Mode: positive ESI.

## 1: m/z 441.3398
(265.1985) 100 (C17H29S+)
(329.2143) 88 (C18H33O3S+)
(311.2038) 71 (C18H31O2S+)
(107.0861) 27 (C8H11+)
(181.1054) 20 (C11H17S+)
(109.1017) 18 (C8H13+)
(153.0731) 17 (C9H13S+)
(155.0895) 17 (C9H15S+)
(293.1927) 16
(83.0861) 16 (C6H11+)
Call: Ion formula probably C26H49O3S+. (p = 0.76). Eluted at 12.3 min.

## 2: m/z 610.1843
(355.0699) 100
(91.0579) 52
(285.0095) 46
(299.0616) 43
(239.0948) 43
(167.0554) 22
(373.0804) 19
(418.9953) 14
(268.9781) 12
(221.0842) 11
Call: Likely siloxane background ion. (p = 0.95). Eluted at 12.2 min.

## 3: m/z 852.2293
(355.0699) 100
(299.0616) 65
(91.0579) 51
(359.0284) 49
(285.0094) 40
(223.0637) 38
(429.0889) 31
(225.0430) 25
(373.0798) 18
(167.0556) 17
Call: Likely siloxane background ion. (p = 0.95). Eluted at 12.1 min.

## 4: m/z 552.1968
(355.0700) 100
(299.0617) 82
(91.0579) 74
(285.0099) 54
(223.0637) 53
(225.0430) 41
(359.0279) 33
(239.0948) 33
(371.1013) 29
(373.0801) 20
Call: Likely siloxane background ion. (p = 0.95). Eluted at 12.3 min.

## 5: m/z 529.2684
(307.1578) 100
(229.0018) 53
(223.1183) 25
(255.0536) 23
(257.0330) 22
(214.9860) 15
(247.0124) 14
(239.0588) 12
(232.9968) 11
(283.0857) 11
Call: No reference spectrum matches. Formula candidates: C23H45O11S+ (100% of fragment height). Eluted at 12.2 min.

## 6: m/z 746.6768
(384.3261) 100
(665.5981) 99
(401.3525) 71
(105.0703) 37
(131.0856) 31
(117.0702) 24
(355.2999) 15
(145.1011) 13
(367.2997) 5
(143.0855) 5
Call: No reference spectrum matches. Formula candidates: C46H88N3O4+ (97% of fragment height). Eluted at 12.1 min.

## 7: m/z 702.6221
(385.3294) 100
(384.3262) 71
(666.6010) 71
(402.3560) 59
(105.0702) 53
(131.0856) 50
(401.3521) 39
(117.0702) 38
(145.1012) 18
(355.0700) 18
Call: Likely siloxane background ion. A better scan would help confirm this. (p = 0.93). Eluted at 12.1 min.

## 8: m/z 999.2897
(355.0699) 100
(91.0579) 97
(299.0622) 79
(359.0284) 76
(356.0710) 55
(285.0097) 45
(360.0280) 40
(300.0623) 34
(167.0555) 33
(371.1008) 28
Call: Likely siloxane background ion. (p = 0.95). Eluted at 12.3 min.

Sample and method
Source given for the study: environmental samples
MS platform: Q Exactive
Sample: setting: surface seawater, pier; method: acidic mobile phase; material: seawater dissolved organic matter
Dataset: 2D-DOM I
